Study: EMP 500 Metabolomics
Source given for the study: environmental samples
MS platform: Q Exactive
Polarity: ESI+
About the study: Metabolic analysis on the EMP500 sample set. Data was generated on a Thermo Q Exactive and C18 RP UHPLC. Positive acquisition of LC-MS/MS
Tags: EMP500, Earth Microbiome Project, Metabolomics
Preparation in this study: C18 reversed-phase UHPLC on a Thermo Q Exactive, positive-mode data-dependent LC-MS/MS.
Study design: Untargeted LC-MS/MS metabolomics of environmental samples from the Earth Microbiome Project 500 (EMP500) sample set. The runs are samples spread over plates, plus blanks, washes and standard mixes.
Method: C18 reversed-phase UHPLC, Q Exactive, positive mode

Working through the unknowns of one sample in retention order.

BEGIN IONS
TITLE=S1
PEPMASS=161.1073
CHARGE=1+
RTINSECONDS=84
60.045 5
83.086 2
100.112 14
142.123 2
144.081 100 C10H10N+ (NH3 lost)
145.084 6
END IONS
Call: C10H13N2+; most likely C10H12N2 as [M+H]+. No structure assigned. Likely class: Indoles and derivatives. A better scan would help confirm this. Confidence 0.87.
Candidates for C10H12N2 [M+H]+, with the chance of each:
Tryptamine, NCCc1c[nH]c2ccccc12 (15%)
Anatabine, C1=CCC(c2cccnc2)NC1 (5%)
something else (80%)

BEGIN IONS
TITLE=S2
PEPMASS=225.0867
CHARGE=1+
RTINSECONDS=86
56.965 2
81.070 3
107.049 2
121.065 50 C8H9O+
125.107 2
126.022 5
133.076 7 C8H9N2+ (C2H4O4 lost)
137.071 3
138.091 11 C8H12NO+ (C2HNO3 lost)
147.055 2
165.065 4
179.082 12 C9H11N2O2+ (CH2O2 lost)
180.102 32
201.043 2
207.077 100 C10H11N2O3+ (H2O lost)
207.149 3
208.079 5
225.089 17 C10H13N2O4+ (precursor)
END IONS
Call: C10H13N2O4+; most likely C10H12N2O4 as [M+H]+. No structure assigned. Confidence 0.71.
Candidates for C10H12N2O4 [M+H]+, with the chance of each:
3-[5-(2-carboxyethyl)pyrazin-2-yl]propanoic acid, O=C(O)CCc1cnc(CCC(=O)O)cn1 (26%)
something else (74%)

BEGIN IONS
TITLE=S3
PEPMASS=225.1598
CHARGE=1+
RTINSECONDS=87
81.070 2
107.049 2
110.060 3
121.065 70 C8H9O+
122.068 3
125.107 3
133.076 7
138.091 17 C8H12NO+ (C4H9NO lost)
165.066 3
179.082 12
180.102 44 C10H14NO2+ (C2H7N lost)
207.077 100
208.080 9
225.160 16 C12H21N2O2+ (precursor)
END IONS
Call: Ion formula C12H21N2O2+; adduct and structure open. Confidence 0.97.
Candidates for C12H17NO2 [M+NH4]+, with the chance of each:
C4 0 N-Acyl Tyramine, CCCC(=O)NCCc1ccc(O)cc1 (13%)
something else (87%)

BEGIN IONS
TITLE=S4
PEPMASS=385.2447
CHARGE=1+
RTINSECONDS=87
58.066 16 C3H8N+
70.065 36 C4H8N+
72.081 79 C4H10N+
86.097 12 C5H12N+
110.071 5 C5H8N3+
115.087 100 C5H11N2O+
116.071 45 C5H10NO2+
118.086 5 C5H12NO2+
133.097 26 C5H13N2O2+
136.075 4
154.087 19 C8H12NO2+
155.118 13 C8H15N2O+
168.102 9 C9H14NO2+
169.134 16 C9H17N2O+
173.092 23 C7H13N2O3+
187.108 12 C8H15N2O3+
200.139 13 C9H18N3O2+
214.155 22 C10H20N3O2+
218.150 5 C9H20N3O3+
232.166 5 C10H22N3O3+
253.156 5 C13H21N2O3+
385.248 16 C18H33N4O5+ (precursor)
END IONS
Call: Tentative composition C18H33N4O5+. Confidence 0.80.
Candidates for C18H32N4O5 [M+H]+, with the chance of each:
CC(C)CC(NC(=O)C(N)C(C)C)C(=O)NCC(=O)N1CCCC1C(=O)O (14%)
something else (86%)

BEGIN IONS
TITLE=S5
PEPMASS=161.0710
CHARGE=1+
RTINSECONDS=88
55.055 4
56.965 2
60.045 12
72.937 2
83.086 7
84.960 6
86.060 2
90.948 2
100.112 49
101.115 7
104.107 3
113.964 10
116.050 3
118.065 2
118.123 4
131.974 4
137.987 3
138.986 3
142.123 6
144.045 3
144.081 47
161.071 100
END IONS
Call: Tentative composition C9H9N2O+.

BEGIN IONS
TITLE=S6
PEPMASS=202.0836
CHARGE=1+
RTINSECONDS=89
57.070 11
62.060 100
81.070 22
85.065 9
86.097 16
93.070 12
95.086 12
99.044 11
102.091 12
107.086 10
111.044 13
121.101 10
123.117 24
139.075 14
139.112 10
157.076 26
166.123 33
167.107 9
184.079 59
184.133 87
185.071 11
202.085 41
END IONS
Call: Ion formula C10H13NNaO2+; adduct and structure open. This ion alone may not settle the call.

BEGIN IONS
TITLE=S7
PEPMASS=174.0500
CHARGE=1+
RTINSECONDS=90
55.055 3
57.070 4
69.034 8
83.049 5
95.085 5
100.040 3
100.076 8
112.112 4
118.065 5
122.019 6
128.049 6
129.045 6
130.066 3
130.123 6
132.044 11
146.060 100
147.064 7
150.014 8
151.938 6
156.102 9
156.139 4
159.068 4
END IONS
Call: Formula: undetermined. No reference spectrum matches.

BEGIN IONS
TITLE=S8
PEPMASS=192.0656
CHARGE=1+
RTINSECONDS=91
118.065 3
130.065 4
132.044 15 C8H6NO+ from *C1C(O)=Nc2ccccc21
146.060 100 C9H8NO+ (CH2O2 lost)
147.064 4
174.055 43 C10H8NO2+ (H2O lost)
174.091 4
175.059 2
192.065 5 C10H10NO3+ (precursor)
END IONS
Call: Likely (2-oxo-2,3-dihydro-1H-indol-3-yl)acetic acid, O=C(O)CC1C(O)=Nc2ccccc21 (C10H9NO3, [M+H]+). Likely class: Indoles and derivatives. Confidence 0.78.
Candidates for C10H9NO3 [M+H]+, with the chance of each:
(2-oxo-2,3-dihydro-1H-indol-3-yl)acetic acid, O=C(O)CC1C(O)=Nc2ccccc21 (78%)
4-hydroxy-1,2-dihydroquinoline-2-carboxylic acid, O=C(O)C1C=C(O)c2ccccc2N1 (3%)
something else (19%)

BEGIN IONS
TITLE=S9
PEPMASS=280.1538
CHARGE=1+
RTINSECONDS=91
70.065 2
72.081 2
86.097 2
93.070 2
100.076 6 C5H10NO+
120.080 2
121.065 100 C8H9O+
122.068 3
150.091 28 C9H12NO+
166.072 2
180.102 2
252.032 3
280.154 23 C15H22NO4+ (precursor)
END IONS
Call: Tentative composition C15H22NO4+. A better scan would help confirm this. Confidence 0.73.

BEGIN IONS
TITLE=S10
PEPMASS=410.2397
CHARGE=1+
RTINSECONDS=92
70.065 6 C4H8N+
72.081 54 C4H10N+
82.065 8 C5H8N+
86.097 6 C5H12N+
99.092 100 C5H11N2+
100.076 14 C5H10NO+
120.081 6 C8H10N+
136.076 7 C8H10NO+
141.113 14 C6H13N4+
142.098 12 C6H12N3O+
206.117 43 C12H16NO2+
234.113 12 C13H16NO3+
332.196 9 C18H26N3O3+ (CH6N2O2 lost)
374.219 48 C19H28N5O3+ (2 H2O lost)
375.222 5
392.230 67 C19H30N5O4+ (H2O lost)
393.232 7
410.241 12 C19H32N5O5+ (precursor)
END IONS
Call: Tentative composition C19H32N5O5+. Confidence 0.55.

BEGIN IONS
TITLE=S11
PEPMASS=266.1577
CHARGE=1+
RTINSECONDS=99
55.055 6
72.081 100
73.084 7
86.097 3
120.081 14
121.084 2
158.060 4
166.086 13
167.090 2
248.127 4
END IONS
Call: [M+H]+ of C14H20N2O3; a weak lead is Valylphenylalanine, CC(C)C(N)C(=O)NC(Cc1ccccc1)C(=O)O or something close to it. Likely class: Carboxylic acids and derivatives. What was isolated is the M+1 isotope of that ion. Confidence 0.70.

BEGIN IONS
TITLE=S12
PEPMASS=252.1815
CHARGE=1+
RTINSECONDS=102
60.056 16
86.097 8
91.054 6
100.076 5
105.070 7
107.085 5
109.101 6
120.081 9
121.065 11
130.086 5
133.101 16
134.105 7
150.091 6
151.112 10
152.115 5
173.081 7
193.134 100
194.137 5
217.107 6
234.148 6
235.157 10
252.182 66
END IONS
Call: Fragments with one fitting formula: 86.097 C5H12N+. Formula: undetermined. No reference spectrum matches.

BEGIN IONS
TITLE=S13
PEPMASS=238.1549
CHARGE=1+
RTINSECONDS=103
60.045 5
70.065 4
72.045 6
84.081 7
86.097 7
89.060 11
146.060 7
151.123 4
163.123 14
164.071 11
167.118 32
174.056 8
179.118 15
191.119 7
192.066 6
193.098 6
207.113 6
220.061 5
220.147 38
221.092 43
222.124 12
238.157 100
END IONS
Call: Neutral losses: CH5N to 207.113, C2H7N to 193.098, C2H5NO2 to 163.123. Fragments with one fitting formula: 163.123 C10H15N2+, 151.123 C9H15N2+, 89.060 C4H9O2+, 86.097 C5H12N+, 84.081 C5H10N+, 72.045 C3H6NO+, 70.065 C4H8N+, 60.045 C2H6NO+. Possible markers: 89.060 (polyethylene glycol unit), 86.097 (leucine or isoleucine immonium), 84.081 (lysine or pipecolate immonium). Formula: undetermined. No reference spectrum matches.

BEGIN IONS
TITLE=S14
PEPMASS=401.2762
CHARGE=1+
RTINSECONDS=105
70.065 66 C4H8N+
72.081 38 C4H10N+
86.097 76 C5H12N+
89.060 7
100.112 13 C6H14N+
103.039 10 C4H7O3+
112.076 100 C6H10NO+
114.091 98 C6H12NO+
115.087 26 C5H11N2O+
116.071 10 C5H10NO2+
116.090 9
128.107 33 C7H14NO+
129.102 7 C6H13N2O+
133.086 6
133.097 5 C5H13N2O2+
142.086 81 C7H12NO2+
156.102 22 C8H14NO2+
242.187 7 C12H24N3O2+
245.186 21 C12H25N2O3+
270.181 45 C13H24N3O3+
284.196 11 C14H26N3O3+
401.279 6 C19H37N4O5+ (precursor)
END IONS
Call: C19H37N4O5+; most likely C19H36N4O5 as [M+H]+. No structure assigned. A better scan would help confirm this. Confidence 0.86.
Candidates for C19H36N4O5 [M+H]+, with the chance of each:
CCC(C)C(NC(=O)C(NC(=O)C(N)C(C)C)C(C)C)C(=O)NC(C)C(=O)O (11%)
CCC(C)C(NC(=O)C(C)NC(=O)C(NC(=O)C(N)C(C)C)C(C)C)C(=O)O (in silico) (5%)
CC(C)CC(NC(=O)C(C)NC(=O)C(NC(=O)C(N)C(C)C)C(C)C)C(=O)O (in silico) (4%)
something else (80%)

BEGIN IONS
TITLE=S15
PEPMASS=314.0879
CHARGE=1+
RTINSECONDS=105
86.096 3
93.057 5
97.040 3
106.040 15 C5H4N3+
108.056 25 C5H6N3+
120.044 52 C7H6NO+
121.065 8 C8H9O+
124.051 12 C5H6N3O+
177.041 28 C7H5N4O2+
195.051 100 C7H7N4O3+
196.055 3
270.098 26 C13H12N5O2+ (CO2 lost)
296.077 98 C14H10N5O3+ (H2O lost)
297.080 6
314.087 9 C14H12N5O4+ (precursor)
END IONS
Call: [M+H]+ of C14H11N5O4; best candidate, uncertain: 4-[(2,4-dioxo-1H-pteridin-6-yl)methylamino]benzoic acid, O=C(O)c1ccc(NCc2cnc3[nH]c(=O)[nH]c(=O)c3n2)cc1. Likely class: Pteridines and derivatives. Confidence 0.68.
Candidates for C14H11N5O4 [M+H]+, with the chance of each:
4-[(2,4-dioxo-1H-pteridin-6-yl)methylamino]benzoic acid, O=C(O)c1ccc(NCc2cnc3[nH]c(=O)[nH]c(=O)c3n2)cc1 (68%)
something else (32%)

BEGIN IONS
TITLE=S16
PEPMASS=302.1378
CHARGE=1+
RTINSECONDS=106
72.081 15
86.097 7
121.065 5 C8H9O+
130.086 3
132.102 4
137.060 2
143.118 9
160.097 3
165.055 3
171.113 7
203.139 4
207.081 4
225.091 100 C15H13O2+ (C2H7NO2 lost)
226.094 7
239.106 4
240.113 6
258.124 9
267.101 21 C17H15O3+ (H2O + NH3 lost)
284.138 5
285.112 45 C17H17O4+ (NH3 lost)
286.115 4
302.142 5 C17H20NO4+ (precursor)
END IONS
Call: C17H20NO4+; most likely C17H16O4 as [M+NH4]+. No structure assigned. Confidence 0.75.

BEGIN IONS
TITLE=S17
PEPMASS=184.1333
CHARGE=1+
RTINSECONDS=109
67.055 22 C5H7+
69.034 35 C4H5O+
70.065 43 C4H8N+
72.081 15 C4H10N+
79.054 16 C6H7+
81.070 20 C6H9+
83.049 14 C5H7O+
84.045 25 C4H6NO+
84.081 19 C5H10N+
84.960 36
93.070 18 C7H9+ (C3H9NO2 lost)
95.086 22 C7H11+ (C3H7NO2 lost)
107.086 18 C8H11+ (C2H7NO2 lost)
109.101 28 C8H13+ (C2H5NO2 lost)
113.964 24
119.086 12 C9H11+ (CH7NO2 lost)
121.101 13 C9H13+ (CH5NO2 lost)
131.974 11
137.096 12 C9H13O+ (CH5NO lost)
138.128 26 C9H16N+ (CH2O2 lost)
166.123 41 C10H16NO+ (H2O lost)
184.133 100 C10H18NO2+ (precursor)
END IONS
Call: C10H18NO2+; most likely C10H17NO2 as [M+H]+. No structure assigned. Confidence 0.82.

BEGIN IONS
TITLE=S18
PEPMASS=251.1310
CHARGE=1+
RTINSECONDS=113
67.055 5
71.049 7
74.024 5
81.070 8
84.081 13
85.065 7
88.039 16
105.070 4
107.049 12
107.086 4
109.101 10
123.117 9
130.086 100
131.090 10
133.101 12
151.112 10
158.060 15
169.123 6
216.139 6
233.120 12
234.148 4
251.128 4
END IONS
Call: Neutral losses: H2O to 233.120. Fragments with one fitting formula: 133.101 C10H13+, 123.117 C9H15+, 109.101 C8H13+, 85.065 C5H9O+, 84.081 C5H10N+, 81.070 C6H9+, 71.049 C4H7O+. Formula: undetermined. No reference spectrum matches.

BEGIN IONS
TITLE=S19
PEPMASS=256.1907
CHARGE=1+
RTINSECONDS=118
57.034 2
70.065 8 C4H8N+
72.081 2
81.070 3
86.096 3
93.070 2
98.060 2
105.070 3
107.086 2
112.087 4
157.109 6
165.128 2
169.133 4
196.170 100 C12H22NO+ (C2H4O2 lost)
197.173 6
211.157 3
215.040 2
228.182 13
232.929 2
238.033 3
238.180 2
256.191 100 C14H26NO3+ (precursor)
END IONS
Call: C14H26NO3+; most likely C14H25NO3 as [M+H]+. No structure assigned. Confidence 0.78.

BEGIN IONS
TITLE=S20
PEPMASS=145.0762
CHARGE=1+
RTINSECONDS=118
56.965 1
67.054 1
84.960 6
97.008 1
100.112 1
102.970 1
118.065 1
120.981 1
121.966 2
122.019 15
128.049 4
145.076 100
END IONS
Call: Neutral losses: NH3 to 128.049. Fragments with one fitting formula: 128.049 C9H6N+, 118.065 C8H8N+. Formula: undetermined. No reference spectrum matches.

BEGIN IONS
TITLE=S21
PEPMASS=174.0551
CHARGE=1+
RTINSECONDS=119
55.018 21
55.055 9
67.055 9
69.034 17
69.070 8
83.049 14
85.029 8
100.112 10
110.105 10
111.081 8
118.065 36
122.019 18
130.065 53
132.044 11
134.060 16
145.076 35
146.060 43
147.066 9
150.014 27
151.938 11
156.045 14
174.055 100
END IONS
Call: C10H8NO2+; most likely C10H7NO2 as [M+H]+. No structure assigned.

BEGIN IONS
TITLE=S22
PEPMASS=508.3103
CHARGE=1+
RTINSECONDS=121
70.065 5 C4H8N+
86.097 5 C5H12N+
100.112 15 C6H14N+
115.087 9 C5H11N2O+
120.081 4 C8H10N+
136.076 3 C8H10NO+
137.069 10 C5H10N2NaO+
152.068 2 C6H11NNaO2+
153.063 20 C5H10N2NaO2+
154.048 4 C5H9NNaO3+
207.149 17 C12H19N2O+
229.133 4 C14H17N2O+
232.105 3
250.116 31 C10H17N3NaO3+
251.100 2 C10H16N2NaO4+
264.168 2
268.127 23 C10H19N3NaO4+
278.147 10
359.206 18 C17H28N4NaO3+
377.216 22 C17H30N4NaO4+
395.229 2
508.311 100 C23H43N5NaO6+ (precursor)
END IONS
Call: C23H43N5NaO6+; most likely C23H43N5O6 as [M+Na]+. No structure assigned. This ion alone may not settle the call. Confidence 0.77.
